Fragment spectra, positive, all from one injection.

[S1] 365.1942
strong (>30%): 93.0704 [C7H9+] 95.0496 [C6H7O+] 95.0860 [C7H11+] 99.0445 [C5H7O2+] 107.0858 [C8H11+] 109.0651 [C7H9O+] 123.0421 123.0805 125.0963 365.1961 [precursor]
Call: Tentative composition C20H29O6+. This scan alone may not settle the call. Eluted at 235 s.

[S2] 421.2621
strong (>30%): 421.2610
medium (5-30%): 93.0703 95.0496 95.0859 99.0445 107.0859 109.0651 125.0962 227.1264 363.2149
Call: Tentative composition C20H38NO8+. What was isolated is the M+1 isotope of that ion. Eluted at 237 s.

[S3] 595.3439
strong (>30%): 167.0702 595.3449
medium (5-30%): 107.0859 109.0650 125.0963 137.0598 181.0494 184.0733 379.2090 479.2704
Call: Fragments with one fitting formula: 137.0598 C8H9O2+, 109.0650 C7H9O+, 107.0859 C8H11+. No formula scored well. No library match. Eluted at 237 s.

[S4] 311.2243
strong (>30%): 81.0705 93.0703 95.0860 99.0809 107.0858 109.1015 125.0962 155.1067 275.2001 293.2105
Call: Fragments with one fitting formula: 109.1015 C8H13+, 107.0858 C8H11+, 99.0809 C6H11O+, 95.0860 C7H11+, 93.0703 C7H9+, 81.0705 C6H9+. No formula scored well. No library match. Eluted at 253 s.

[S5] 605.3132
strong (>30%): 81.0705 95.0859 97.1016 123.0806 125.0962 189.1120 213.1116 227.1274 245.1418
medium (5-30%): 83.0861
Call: Fragments with one fitting formula: 97.1016 C7H13+, 95.0859 C7H11+, 81.0705 C6H9+. Tentative formulas, best first: C33H49O8S+, score 0.20. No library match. Eluted at 256 s.

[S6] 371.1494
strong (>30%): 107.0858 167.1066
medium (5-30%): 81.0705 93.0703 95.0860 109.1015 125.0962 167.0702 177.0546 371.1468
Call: Fragments with one fitting formula: 109.1015 C8H13+, 107.0858 C8H11+, 95.0860 C7H11+, 93.0703 C7H9+. Tentative formulas, best first: C21H23O6+, score 0.45. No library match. Eluted at 263 s.

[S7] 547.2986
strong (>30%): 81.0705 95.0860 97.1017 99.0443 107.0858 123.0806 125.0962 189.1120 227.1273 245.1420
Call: Fragments with one fitting formula: 107.0858 C8H11+, 99.0443 C5H7O2+, 97.1017 C7H13+, 95.0860 C7H11+, 81.0705 C6H9+. No formula scored well. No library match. Eluted at 272 s.

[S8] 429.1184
strong (>30%): 149.0233 [C8H5O3+] 193.0495 [C10H9O4+] 281.1017 [C14H17O6+ loss of C8H4O3]
medium (5-30%): 89.0602 [C4H9O2+] 99.0444 [C5H7O2+] 125.0962 133.0648 [C9H9O+] 133.0859 [C6H13O3+] 194.0529 237.0756 [C12H13O5+ loss of C10H8O4]
Call: Ion C22H21O9+, likely [M+H]+ of C22H20O9; structure open. Likely class: Carboxylic acids and derivatives. Eluted at 273 s.
Chance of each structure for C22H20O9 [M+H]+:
O=C1OCCOCCOC(=O)c2ccccc2C(=O)OCCOC(=O)c2ccccc21: 22%
O=C1OCCOCCOC(=O)c2cccc(c2)C(=O)OCCOC(=O)c2cccc1c2: 5%
O=C1OCCOCCOC(=O)c2ccc(cc2)C(=O)OCCOC(=O)c2ccc1cc2: 5%
none of these: 68%

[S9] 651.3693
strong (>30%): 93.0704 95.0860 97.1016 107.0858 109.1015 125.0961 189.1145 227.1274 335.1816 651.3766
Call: Fragments with one fitting formula: 109.1015 C8H13+, 107.0858 C8H11+, 97.1016 C7H13+, 95.0860 C7H11+, 93.0704 C7H9+. Tentative formulas, best first: C30H55N2O13+, score 0.15. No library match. Eluted at 274 s.

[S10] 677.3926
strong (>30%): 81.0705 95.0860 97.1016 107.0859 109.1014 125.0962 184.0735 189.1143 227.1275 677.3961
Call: Fragments with one fitting formula: 109.1014 C8H13+, 107.0859 C8H11+, 97.1016 C7H13+, 95.0860 C7H11+. No formula scored well. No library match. Eluted at 282 s.

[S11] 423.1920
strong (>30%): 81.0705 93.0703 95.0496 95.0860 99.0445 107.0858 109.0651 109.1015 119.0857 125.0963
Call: Fragments with one fitting formula: 119.0857 C9H11+, 109.1015 C8H13+, 109.0651 C7H9O+, 107.0858 C8H11+, 99.0445 C5H7O2+, 95.0860 C7H11+, 95.0496 C6H7O+, 93.0703 C7H9+. No formula scored well. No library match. Eluted at 287 s.

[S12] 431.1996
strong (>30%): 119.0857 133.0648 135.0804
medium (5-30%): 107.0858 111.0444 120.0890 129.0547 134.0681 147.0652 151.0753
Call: Tentative formulas, best first: C23H31N2O4S+, score 0.60. If right, neutral C23H30N2O4S, [M+H]+. Assuming C23H31N2O4S+: fragments: 151.0753 C9H11O2+, 147.0652 C6H11O4+, 133.0648 C9H9O+, 129.0547 C6H9O3+, 119.0857 C9H11+, 111.0444 C6H7O2+, 107.0858 C8H11+. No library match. Eluted at 291 s.

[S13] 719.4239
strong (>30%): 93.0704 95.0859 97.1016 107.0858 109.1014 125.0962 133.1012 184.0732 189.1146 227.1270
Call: Fragments with one fitting formula: 133.1012 C10H13+, 109.1014 C8H13+, 107.0858 C8H11+, 97.1016 C7H13+, 95.0859 C7H11+, 93.0704 C7H9+. No formula scored well. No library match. Eluted at 293 s.

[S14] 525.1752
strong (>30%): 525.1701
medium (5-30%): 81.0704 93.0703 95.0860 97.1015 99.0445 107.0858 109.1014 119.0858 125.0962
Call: Tentative formulas, best first: C28H29O10+, score 0.87. Assuming C28H29O10+: peaks explained: 119.0858 C9H11+, 109.1014 C8H13+, 107.0858 C8H11+, 99.0445 C5H7O2+, 97.1015 C7H13+, 95.0860 C7H11+, 93.0703 C7H9+, 81.0704 C6H9+. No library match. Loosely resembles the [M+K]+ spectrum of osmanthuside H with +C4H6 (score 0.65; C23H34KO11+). Eluted at 306 s.

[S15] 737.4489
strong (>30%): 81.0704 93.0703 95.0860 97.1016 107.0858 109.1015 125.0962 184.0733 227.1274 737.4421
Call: Fragments with one fitting formula: 109.1015 C8H13+, 107.0858 C8H11+, 97.1016 C7H13+, 95.0860 C7H11+, 93.0703 C7H9+, 81.0704 C6H9+. Tentative formulas, best first: C39H66N2O9P+, score 0.08. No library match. Eluted at 310 s.

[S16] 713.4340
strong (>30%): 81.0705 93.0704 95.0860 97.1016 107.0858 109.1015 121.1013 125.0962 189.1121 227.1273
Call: Fragments with one fitting formula: 109.1015 C8H13+, 107.0858 C8H11+, 97.1016 C7H13+, 95.0860 C7H11+, 93.0704 C7H9+, 81.0705 C6H9+. No formula scored well. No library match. Eluted at 312 s.

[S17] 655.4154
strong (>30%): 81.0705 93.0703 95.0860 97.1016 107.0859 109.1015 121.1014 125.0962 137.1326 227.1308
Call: Fragments with one fitting formula: 137.1326 C10H17+, 109.1015 C8H13+, 107.0859 C8H11+, 97.1016 C7H13+, 95.0860 C7H11+, 93.0703 C7H9+, 81.0705 C6H9+. Tentative formulas, best first: C34H59N2O10+, score 0.44. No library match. Eluted at 313 s.

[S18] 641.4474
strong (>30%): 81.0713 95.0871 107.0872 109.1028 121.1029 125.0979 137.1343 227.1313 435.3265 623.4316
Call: Tentative composition C32H65O12+. This spectrum alone may not be enough to confirm it. Some main peaks are unassigned, so the spectrum may be mixed. Eluted at 313 s.

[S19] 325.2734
strong (>30%): 81.0704 [C6H9+] 95.0860 [C7H11+] 107.0858 [C8H11+] 109.1015 [C8H13+] 121.1013 138.9790 156.9896 213.0521 233.0360 307.2624 [C20H35O2+ loss of H2O]
Call: Ion C20H37O3+, likely [M+H]+ of C20H36O3; structure open. Eluted at 313 s.

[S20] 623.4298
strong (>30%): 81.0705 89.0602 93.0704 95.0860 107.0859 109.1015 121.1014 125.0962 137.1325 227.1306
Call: Fragments with one fitting formula: 137.1325 C10H17+, 109.1015 C8H13+, 107.0859 C8H11+, 95.0860 C7H11+, 93.0704 C7H9+, 89.0602 C4H9O2+, 81.0705 C6H9+. Possible markers: 89.0602 (polyethylene glycol unit). No formula scored well. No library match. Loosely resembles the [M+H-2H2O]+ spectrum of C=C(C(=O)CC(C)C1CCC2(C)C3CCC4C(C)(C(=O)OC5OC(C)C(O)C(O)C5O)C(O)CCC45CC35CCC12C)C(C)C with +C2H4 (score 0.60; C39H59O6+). Eluted at 314 s.

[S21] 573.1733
strong (>30%): 89.0602 [C4H9O2+] 121.0650 [C8H9O+] 125.0962 133.0860 [C6H13O3+] 189.1121 [C9H17O4+] 227.1275 [C12H19O4+] 573.1732 [precursor]
medium (5-30%): 87.0446 [C4H7O2+] 97.1016 [C7H13+] 293.2109
Call: Tentative composition C30H30NaO10+. Another ion of the same compound would help confirm this. Eluted at 318 s.

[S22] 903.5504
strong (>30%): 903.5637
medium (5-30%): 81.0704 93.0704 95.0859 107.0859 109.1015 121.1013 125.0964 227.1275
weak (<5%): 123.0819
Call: Fragments with one fitting formula: 109.1015 C8H13+, 107.0859 C8H11+, 95.0859 C7H11+, 93.0704 C7H9+, 81.0704 C6H9+. No formula scored well. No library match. Eluted at 322 s.

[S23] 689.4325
strong (>30%): 81.0705 [C6H9+] 89.0602 [C4H9O2+] 95.0860 [C7H11+] 97.1017 [C7H13+] 107.0859 [C8H11+] 109.1015 [C8H13+] 125.0963 133.0860 [C6H13O3+] 137.1325 [C10H17+] 189.1144
Call: Tentative composition C32H65O15+. This spectrum alone may not be enough to confirm it. Eluted at 322 s.
Chance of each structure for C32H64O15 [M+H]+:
C=CCOCCOCCOCCOCCOCCOCCOCCOCCOCCOCCOCCOCCOCCOCCOC: 24%
none of these: 76%

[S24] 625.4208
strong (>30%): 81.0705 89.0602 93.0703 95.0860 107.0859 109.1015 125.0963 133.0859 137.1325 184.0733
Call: Fragments with one fitting formula: 137.1325 C10H17+, 133.0859 C6H13O3+, 109.1015 C8H13+, 107.0859 C8H11+, 95.0860 C7H11+, 93.0703 C7H9+, 89.0602 C4H9O2+, 81.0705 C6H9+. Possible markers: 133.0859 (polyethylene glycol unit), 89.0602 (polyethylene glycol unit). No formula scored well. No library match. Eluted at 322 s.

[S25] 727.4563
strong (>30%): 727.4597 [precursor]
medium (5-30%): 81.0705 [C6H9+] 89.0602 [C4H9O2+] 95.0860 [C7H11+] 97.1016 [C7H13+] 107.0859 [C8H11+] 109.1016 [C8H13+] 125.0963 189.1122 [C9H17O4+] 227.1274 [C12H19O4+]
Call: Tentative composition C37H68NaO12+. Another ion of the same compound would help confirm this. Eluted at 324 s.

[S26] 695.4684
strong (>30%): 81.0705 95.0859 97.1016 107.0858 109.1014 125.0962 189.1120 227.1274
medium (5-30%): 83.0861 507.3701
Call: Fragments with one fitting formula: 109.1014 C8H13+, 107.0858 C8H11+, 97.1016 C7H13+, 95.0859 C7H11+, 83.0861 C6H11+, 81.0705 C6H9+. No formula scored well. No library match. Eluted at 337 s.

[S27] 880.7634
strong (>30%): 81.0705 [C6H9+] 83.0860 [C6H11+] 95.0859 [C7H11+] 109.1015 [C8H13+] 115.0757 [C6H11O2+] 117.0913 [C6H13O2+] 121.1014 549.4869 [C35H65O4+] 573.4875 577.5190 [C37H69O4+]
Call: Ion C53H102NO8+, likely [M+NH4]+ of C53H98O8; structure open. Eluted at 366 s.

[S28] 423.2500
strong (>30%): 180.9896 [C4H6O6P+]
medium (5-30%): 89.0610 152.9952 [C3H6O5P+] 162.9793 [C4H4O5P+] 181.9932 198.9999 [C4H8O7P+] 237.0520 [C8H14O6P+ loss of C12H26O] 293.1147 [C12H22O6P+ loss of C8H18O] 311.1258 [C12H24O7P+ loss of C8H16]
weak (<5%): 337.1886
Call: [M+H]+ of C20H39O7P, probably dibutyl 2-dibutoxyphosphorylbutanedioate, CCCCOC(=O)CC(C(=O)OCCCC)P(=O)(OCCCC)OCCCC. Eluted at 398 s.
Chance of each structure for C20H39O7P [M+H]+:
dibutyl 2-dibutoxyphosphorylbutanedioate, CCCCOC(=O)CC(C(=O)OCCCC)P(=O)(OCCCC)OCCCC: 74%
none of these: 26%

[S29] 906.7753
strong (>30%): 81.0704 [C6H9+] 83.0861 [C6H11+] 93.0703 [C7H9+] 95.0860 [C7H11+] 109.1014 [C8H13+] 121.1013 135.1167 [C10H15+] 573.4875 [C37H65O4+] 575.5018 [C37H67O4+] 603.5341 [C39H71O4+]
Call: Tentative composition C55H104NO8+. Eluted at 419 s.

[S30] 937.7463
strong (>30%): 117.0912 [C6H13O2+] 807.6106 [C49H84NaO7+ loss of C8H18O] 808.6177 [C49H85NaO7+•] 849.6559 [C52H90NaO7+ loss of C5H12O] 850.6610 937.7446 [precursor]
medium (5-30%): 95.0860 [C7H11+] 115.0756 [C6H11O2+] 919.7339 [C57H100NaO7+ loss of H2O] 920.7396
Call: Ion C57H102NaO8+, likely [M+Na]+ of C57H102O8; structure open. Eluted at 424 s.

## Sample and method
Source given for the study: environmental samples
Acquired on: Q-Exactive
Preparation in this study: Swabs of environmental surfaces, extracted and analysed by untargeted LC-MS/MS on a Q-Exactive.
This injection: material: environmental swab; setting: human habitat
Dataset: MS Human Habitat Group 2
